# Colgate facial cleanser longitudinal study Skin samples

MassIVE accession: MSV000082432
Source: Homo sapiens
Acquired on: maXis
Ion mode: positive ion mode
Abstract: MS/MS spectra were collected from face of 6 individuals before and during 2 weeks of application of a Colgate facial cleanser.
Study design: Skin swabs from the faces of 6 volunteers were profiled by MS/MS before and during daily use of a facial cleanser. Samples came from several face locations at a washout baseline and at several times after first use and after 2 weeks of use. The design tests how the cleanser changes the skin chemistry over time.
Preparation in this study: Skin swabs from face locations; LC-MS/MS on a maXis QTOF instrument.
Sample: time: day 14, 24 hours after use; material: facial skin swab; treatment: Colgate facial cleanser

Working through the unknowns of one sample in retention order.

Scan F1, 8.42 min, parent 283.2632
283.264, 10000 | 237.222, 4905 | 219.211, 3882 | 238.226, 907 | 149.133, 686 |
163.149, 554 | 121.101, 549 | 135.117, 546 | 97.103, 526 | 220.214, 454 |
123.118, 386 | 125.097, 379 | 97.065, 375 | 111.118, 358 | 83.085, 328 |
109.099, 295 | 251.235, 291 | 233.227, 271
Likely formula C18H34O2 ([M+H]+, ion C18H35O2+).
Annotated peaks: 83.085 C6H11+ | 97.065 C6H9O+ | 121.101 C9H13+ | 125.097 C8H13O+ | 135.117 C10H15+ | 149.133 C11H17+ | 219.211 C16H27+ (loss of C2H8O2) | 233.227 C17H29+ (loss of CH6O2) | 237.222 C16H29O+ (loss of C2H6O) | 251.235 C17H31O+ (loss of CH4O) | 283.264 C18H35O2+ (precursor)

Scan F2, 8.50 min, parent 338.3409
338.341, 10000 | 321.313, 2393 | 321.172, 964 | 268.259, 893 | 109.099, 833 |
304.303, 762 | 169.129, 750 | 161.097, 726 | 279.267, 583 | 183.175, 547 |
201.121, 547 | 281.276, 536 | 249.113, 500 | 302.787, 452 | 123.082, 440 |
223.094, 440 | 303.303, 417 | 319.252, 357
The ion is C22H44NO+.

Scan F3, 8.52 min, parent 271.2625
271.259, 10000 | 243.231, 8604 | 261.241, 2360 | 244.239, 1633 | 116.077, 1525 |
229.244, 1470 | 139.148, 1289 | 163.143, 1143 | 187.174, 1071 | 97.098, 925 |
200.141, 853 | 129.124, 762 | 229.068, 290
Mass differences fit C2H4 to 243.231. Fragments with one fitting formula: 139.148 C10H19+. Tentative formulas, best first: C17H35O2+, score 0.20. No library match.

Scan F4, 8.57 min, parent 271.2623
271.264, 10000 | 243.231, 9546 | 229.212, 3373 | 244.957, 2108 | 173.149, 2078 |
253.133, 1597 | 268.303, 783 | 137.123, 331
Ion formula probably C17H35O2+.
Ranked candidates for C17H34O2 [M+H]+: Ethyl pentadecanoate, CCCCCCCCCCCCCCC(=O)OCC 0.26 | Isopropyl myristate, CCCCCCCCCCCCCC(=O)OC(C)C 0.18 | heptyl decanoate, CCCCCCCCCC(=O)OCCCCCCC 0.07 | none of these 0.49
Annotated peaks: 243.231 C15H31O2+ (loss of C2H4) | 271.264 C17H35O2+ (precursor)

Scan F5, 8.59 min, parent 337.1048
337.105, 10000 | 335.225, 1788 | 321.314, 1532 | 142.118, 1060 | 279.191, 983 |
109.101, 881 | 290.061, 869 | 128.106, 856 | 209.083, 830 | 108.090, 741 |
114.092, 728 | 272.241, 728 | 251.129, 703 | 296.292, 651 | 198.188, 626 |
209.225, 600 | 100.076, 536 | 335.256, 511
Ion formula probably C18H18NaO5+. A better scan would help confirm this.

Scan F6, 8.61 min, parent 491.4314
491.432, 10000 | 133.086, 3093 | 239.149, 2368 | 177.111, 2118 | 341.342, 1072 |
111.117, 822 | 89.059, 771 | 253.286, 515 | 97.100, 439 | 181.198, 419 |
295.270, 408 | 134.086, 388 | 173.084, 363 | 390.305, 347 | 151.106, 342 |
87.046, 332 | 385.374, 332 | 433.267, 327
Likely formula C28H58O6 ([M+H]+, ion C28H59O6+).
Ranked candidates for C28H58O6 [M+H]+: 2-[2-[2-[2-(2-octadecoxyethoxy)ethoxy]ethoxy]ethoxy]ethanol, CCCCCCCCCCCCCCCCCCOCCOCCOCCOCCOCCO 0.32 | CCCCCCCCCCOCCOCCOCCOCCOCCOCCCCCCCC 0.10 | CCCCCCCCCCCCOCCOCCOCCOCCOCCOCCCCCC 0.07 | CCCCCCCCCCCCCOCCOCCOCCOCCOCCOCCCCC 0.06 | CCCCCCCCCC(CCCCCCC)COCCOCCOCCOCCOCCO 0.04 | none of these 0.41
Annotated peaks: 111.117 C8H15+ | 239.149 C10H23O6+ | 341.342 C22H45O2+ | 491.432 C28H59O6+ (precursor)

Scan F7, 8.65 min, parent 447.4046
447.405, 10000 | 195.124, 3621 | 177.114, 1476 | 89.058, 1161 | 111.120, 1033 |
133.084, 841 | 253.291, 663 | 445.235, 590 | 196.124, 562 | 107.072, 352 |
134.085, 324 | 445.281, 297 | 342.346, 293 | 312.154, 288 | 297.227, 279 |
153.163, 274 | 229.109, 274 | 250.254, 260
Ion formula probably C26H55O5+. A better scan would help confirm this.

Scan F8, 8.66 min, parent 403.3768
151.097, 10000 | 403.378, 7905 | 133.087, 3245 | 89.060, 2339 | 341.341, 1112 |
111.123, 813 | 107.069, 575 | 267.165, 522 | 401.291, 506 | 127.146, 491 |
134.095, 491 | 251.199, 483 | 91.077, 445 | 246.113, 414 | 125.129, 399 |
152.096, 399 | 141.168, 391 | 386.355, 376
Tentatively 2-[2-(2-octadecoxyethoxy)ethoxy]ethanol, CCCCCCCCCCCCCCCCCCOCCOCCOCCO or a related isomer (C24H50O4, [M+H]+). A better scan would help confirm this.
Ranked candidates for C24H50O4 [M+H]+: 2-[2-(2-octadecoxyethoxy)ethoxy]ethanol, CCCCCCCCCCCCCCCCCCOCCOCCOCCO 0.64 | none of these 0.36
Annotated peaks: 107.069 C4H11O3+ | 151.097 C6H15O4+ | 341.341 C22H45O2+ (loss of C2H6O2) | 403.378 C24H51O4+ (precursor)
